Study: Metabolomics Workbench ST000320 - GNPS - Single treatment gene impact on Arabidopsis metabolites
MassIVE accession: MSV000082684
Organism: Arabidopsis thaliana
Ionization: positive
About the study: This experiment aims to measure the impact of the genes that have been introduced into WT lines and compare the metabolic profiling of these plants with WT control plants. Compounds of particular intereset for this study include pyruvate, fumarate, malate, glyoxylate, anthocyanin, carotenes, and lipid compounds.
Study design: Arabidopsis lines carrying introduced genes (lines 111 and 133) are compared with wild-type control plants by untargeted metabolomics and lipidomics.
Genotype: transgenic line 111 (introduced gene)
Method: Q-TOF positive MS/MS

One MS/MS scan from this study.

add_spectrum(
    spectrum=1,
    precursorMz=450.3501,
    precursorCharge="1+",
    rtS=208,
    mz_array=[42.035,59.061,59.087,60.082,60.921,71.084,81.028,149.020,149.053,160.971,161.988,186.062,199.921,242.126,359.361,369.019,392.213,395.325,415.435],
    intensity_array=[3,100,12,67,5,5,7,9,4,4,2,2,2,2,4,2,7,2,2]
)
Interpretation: Fragments with one fitting formula: 60.082 C3H10N+, 59.061 C2H7N2+. No formula scored well. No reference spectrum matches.
